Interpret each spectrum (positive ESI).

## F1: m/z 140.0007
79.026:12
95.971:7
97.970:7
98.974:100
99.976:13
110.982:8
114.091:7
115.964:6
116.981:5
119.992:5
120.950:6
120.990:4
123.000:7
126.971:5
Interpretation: Best ion formula, uncertain: C2H6NO4S+. This spectrum alone may not be enough to confirm it. tR 0.5 min.

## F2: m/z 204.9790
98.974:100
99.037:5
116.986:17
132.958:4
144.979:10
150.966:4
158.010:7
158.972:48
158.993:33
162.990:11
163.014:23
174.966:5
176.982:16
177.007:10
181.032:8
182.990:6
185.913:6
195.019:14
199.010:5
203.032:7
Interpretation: Likely inorganic or metal-containing ion. tR 1.3 min.

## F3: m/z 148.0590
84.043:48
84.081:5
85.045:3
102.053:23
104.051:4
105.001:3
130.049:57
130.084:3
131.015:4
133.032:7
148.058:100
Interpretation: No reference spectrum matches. Formula: undetermined. Mass differences fit H2O to 130.049, CH2O2 to 102.053, CH2O2 + H2O to 84.043. tR 0.3 min.

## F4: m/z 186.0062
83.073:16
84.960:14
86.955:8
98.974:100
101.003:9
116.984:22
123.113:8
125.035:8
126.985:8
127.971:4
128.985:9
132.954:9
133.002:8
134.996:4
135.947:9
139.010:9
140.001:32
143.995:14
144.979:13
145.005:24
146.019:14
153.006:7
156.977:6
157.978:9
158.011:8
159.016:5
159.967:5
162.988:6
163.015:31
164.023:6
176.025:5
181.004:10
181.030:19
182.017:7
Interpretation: Probably not a sample metabolite as such: calcium adduct ion, CaC6H7N2ONa+. This scan alone may not settle the call. tR 1.4 min.

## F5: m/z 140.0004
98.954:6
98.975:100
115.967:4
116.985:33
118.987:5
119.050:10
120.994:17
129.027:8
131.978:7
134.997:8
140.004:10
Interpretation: Likely inorganic or metal-containing ion. tR 1.1 min.

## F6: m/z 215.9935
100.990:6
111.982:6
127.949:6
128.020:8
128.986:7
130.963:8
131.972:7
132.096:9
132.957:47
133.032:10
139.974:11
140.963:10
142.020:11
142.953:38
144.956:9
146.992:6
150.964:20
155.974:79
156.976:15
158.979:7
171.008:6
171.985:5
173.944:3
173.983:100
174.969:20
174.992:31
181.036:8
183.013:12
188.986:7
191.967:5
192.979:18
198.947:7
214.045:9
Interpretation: Likely inorganic or metal-containing ion. tR 0.4 min.

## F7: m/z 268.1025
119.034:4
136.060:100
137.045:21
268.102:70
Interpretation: [M+H]+ of C10H13N5O4, probably Adenosine, Nc1ncnc2c1ncn2C1OC(CO)C(O)C1O. Class: Purine nucleosides. tR 1.1 min.
Possible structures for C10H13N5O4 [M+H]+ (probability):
- 0.84 Adenosine, Nc1ncnc2c1ncn2C1OC(CO)C(O)C1O
- 0.16 other

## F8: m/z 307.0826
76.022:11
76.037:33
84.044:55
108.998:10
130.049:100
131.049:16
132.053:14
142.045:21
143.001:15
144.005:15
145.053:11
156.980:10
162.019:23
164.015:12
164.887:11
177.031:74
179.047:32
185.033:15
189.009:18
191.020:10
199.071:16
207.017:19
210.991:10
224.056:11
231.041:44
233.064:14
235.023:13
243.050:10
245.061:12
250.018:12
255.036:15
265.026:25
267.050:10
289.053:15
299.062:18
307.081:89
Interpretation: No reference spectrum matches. Formula: undetermined. tR 0.4 min.

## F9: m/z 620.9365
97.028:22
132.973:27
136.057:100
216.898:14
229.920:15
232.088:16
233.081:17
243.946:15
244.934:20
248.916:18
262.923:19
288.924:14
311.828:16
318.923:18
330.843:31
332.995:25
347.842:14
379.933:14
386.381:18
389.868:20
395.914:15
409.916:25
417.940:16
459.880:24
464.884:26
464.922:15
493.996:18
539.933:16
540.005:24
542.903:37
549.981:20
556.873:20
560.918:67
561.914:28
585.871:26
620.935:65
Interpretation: Likely inorganic or metal-containing ion. tR 0.8 min.

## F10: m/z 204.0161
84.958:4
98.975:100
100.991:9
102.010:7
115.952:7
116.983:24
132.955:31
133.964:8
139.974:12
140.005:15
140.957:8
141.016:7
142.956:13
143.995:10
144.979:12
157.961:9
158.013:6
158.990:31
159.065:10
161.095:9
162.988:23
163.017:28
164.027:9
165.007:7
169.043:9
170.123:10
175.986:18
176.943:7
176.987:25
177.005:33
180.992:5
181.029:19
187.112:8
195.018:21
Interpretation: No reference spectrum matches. Candidate ion formulas, none certain: C6H7ClN3O3+, score 0.37. Mass differences fit HCN to 177.005, C2H4O2 to 143.995. tR 1.1 min.

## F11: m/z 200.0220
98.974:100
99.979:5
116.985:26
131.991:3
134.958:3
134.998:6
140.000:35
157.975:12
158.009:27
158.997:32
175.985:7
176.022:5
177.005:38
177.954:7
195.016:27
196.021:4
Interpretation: Probably not a sample metabolite as such: calcium adduct ion, CaC6H10NO4+. tR 1.4 min.

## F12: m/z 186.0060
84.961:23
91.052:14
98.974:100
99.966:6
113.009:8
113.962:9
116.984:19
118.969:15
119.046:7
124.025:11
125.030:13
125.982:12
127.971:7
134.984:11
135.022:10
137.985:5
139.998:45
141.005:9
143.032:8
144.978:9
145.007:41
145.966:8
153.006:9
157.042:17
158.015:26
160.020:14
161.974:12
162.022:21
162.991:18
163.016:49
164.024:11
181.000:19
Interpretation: Probably not a sample metabolite as such: calcium adduct ion, CaC6H7N2ONa+. This scan alone may not settle the call. tR 0.7 min.

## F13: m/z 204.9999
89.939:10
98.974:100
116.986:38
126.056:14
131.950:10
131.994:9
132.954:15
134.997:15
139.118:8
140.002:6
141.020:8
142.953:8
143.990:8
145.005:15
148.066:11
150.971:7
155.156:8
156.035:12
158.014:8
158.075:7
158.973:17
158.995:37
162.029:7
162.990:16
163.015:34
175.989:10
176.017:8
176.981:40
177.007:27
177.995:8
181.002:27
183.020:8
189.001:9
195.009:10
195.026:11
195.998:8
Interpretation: Best ion formula, uncertain: C6H6ClN2O4+. This scan alone may not settle the call. tR 1.2 min.

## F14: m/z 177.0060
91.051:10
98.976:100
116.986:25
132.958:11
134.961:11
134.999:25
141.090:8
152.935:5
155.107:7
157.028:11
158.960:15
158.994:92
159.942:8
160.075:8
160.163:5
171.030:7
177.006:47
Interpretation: Likely inorganic or metal-containing ion. tR 0.9 min.

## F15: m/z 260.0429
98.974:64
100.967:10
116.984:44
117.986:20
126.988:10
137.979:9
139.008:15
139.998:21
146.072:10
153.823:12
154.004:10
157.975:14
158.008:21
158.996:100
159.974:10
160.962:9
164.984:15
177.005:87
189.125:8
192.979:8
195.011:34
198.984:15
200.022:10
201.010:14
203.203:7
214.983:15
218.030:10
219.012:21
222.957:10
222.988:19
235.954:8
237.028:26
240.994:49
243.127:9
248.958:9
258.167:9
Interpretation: Probably not a sample metabolite as such: calcium adduct ion, CaC8H14NO6+. tR 1.4 min.

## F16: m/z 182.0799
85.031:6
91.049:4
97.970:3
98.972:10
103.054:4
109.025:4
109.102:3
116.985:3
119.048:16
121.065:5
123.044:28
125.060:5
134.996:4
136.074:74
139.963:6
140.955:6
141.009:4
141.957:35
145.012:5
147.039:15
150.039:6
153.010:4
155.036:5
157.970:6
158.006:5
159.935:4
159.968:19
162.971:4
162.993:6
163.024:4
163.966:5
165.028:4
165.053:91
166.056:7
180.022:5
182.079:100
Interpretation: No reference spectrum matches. Formula: undetermined. Mass differences fit NH3 to 165.053, CH2O2 to 136.074. tR 0.5 min.

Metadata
Sample origin: Mus musculus
Instrument: Bruker impact HD (Q-TOF)
Time: embryonic day 15.5
Project: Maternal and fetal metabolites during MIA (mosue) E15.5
